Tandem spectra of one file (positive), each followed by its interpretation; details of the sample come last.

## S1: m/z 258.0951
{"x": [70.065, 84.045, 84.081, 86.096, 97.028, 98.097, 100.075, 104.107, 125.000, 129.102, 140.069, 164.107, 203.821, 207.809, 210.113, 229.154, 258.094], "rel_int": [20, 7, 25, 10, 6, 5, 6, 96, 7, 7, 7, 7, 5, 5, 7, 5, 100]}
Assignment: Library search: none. Ranked ion formulas (unconfirmed): C15H16NOS+ (score 0.19, explains 58%). Low-mass fragments fit 104.107 C5H14NO+, 100.075 C5H10NO+, 86.096 C5H12N+, 84.081 C5H10N+, 84.045 C4H6NO+, 70.065 C4H8N+. RT = 0.5 min

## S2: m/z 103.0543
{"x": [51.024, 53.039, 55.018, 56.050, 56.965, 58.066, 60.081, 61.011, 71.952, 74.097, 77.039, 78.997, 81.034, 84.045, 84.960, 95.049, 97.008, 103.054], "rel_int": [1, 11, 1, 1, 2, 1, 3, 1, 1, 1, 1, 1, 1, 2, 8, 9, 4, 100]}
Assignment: Composition C8H7+; not identified further. This scan alone may not settle the call. RT = 0.5 min

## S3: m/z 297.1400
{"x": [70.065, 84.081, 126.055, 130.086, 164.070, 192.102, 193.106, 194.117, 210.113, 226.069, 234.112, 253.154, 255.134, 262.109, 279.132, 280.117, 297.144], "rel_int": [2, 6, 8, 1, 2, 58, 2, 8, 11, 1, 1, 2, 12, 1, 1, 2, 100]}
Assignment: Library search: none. No formula scored well. Low-mass fragments fit 126.055 C6H8NO2+, 84.081 C5H10N+. RT = 0.5 min

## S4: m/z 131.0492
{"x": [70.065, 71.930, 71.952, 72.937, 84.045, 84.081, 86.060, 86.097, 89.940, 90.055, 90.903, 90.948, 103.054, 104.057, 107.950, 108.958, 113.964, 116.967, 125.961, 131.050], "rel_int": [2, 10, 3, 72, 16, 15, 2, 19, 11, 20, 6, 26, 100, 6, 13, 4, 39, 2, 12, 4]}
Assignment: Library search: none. No formula scored well. Precursor loses CO to 103.054. Low-mass fragments fit 103.054 C8H7+, 84.081 C5H10N+. RT = 0.5 min

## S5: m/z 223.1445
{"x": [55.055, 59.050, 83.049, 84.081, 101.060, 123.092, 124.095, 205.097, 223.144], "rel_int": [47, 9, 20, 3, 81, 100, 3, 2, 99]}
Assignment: Best ion formula, uncertain: C12H19N2O2+. (p = 0.84). RT = 0.5 min.
Peaks:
- 55.055 C4H7+
- 59.050 C3H7O+
- 83.049 C5H7O+
- 101.060 C5H9O2+
- 123.092 C7H11N2+
- 223.144 precursor

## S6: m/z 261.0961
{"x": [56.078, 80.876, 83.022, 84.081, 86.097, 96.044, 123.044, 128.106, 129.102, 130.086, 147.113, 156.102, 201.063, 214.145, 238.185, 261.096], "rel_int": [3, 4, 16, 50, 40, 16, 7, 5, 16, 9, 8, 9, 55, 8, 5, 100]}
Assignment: Best ion formula, uncertain: C14H14NO4+. What was isolated is the M+1 isotope of that ion. RT = 0.5 min

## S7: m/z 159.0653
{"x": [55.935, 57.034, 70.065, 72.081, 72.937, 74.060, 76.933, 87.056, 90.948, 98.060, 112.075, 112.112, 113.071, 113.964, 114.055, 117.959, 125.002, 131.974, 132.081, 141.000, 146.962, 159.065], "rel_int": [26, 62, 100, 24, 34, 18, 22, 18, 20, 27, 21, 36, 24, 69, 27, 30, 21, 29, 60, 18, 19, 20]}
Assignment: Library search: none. No formula scored well. Low-mass fragments fit 114.055 C5H8NO2+, 113.071 C5H9N2O+, 98.060 C5H8NO+, 87.056 C3H7N2O+, 57.034 C3H5O+. RT = 0.5 min

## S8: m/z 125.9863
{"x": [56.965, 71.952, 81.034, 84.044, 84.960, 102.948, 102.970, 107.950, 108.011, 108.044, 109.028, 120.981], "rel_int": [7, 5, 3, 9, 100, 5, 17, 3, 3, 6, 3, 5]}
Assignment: Reads as calcium adduct ion (CaC3H4NO2+). (p = 0.65). RT = 0.6 min

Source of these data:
Source: Rattus
Instrument: Q Exactive
Preparation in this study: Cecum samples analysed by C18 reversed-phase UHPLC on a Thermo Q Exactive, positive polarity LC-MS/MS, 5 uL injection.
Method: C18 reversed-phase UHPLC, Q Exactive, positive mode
Material: cecum
Project: SEED - Rat Cecum
